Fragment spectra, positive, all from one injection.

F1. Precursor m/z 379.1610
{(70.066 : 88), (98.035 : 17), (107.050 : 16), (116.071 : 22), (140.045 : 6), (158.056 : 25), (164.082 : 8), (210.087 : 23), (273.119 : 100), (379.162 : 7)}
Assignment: Best ion formula, uncertain: C17H23N4O6+. Estimated probability 0.61. Energy setting: 27.5.
Peaks: m/z 70.066 C4H8N+ | m/z 98.035 C3H4N3O+ | m/z 107.050 C7H7O+ | m/z 116.071 C5H10NO2+ | m/z 140.045 C5H6N3O2+ | m/z 158.056 C5H8N3O3+ | m/z 164.082 C8H10N3O+ | m/z 210.087 C9H12N3O3+ | m/z 273.119 C10H17N4O5+ | m/z 379.162 C17H23N4O6+ (precursor)

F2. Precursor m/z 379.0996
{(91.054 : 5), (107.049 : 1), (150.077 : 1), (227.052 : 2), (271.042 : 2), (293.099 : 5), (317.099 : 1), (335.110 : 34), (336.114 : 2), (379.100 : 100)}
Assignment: Composition C16H20NaO9+; not identified further. Energy setting: 27.5.

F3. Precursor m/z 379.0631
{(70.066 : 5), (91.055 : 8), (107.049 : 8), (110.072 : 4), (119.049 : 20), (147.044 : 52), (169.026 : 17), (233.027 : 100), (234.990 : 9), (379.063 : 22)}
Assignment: [M+Na]+ of C15H16O10; best candidate, uncertain: Coumaroyl + C6H9O8, O=C(C=Cc1ccc(O)cc1)OC(C(=O)O)C(O)C(O)C(O)C(=O)O. Estimated probability 0.64. Energy setting: 27.5.
Peaks: m/z 91.055 C7H7+ | m/z 107.049 C7H7O+ | m/z 119.049 C8H7O+ | m/z 147.044 C9H7O2+ | m/z 169.026 C9H6NaO2+ | m/z 233.027 C6H10NaO8+ | m/z 379.063 C15H16NaO10+ (precursor)
Chance of each structure for C15H16O10 [M+Na]+: Coumaroyl + C6H9O8, O=C(C=Cc1ccc(O)cc1)OC(C(=O)O)C(O)C(O)C(O)C(=O)O: 0.64 | other: 0.36

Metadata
Organism listed for the study: Cucurbita moschata
Mass spectrometer: Q Exactive
Study: Reference metabolome of Cucurbita moschata, several tissues, redundant spectra removed
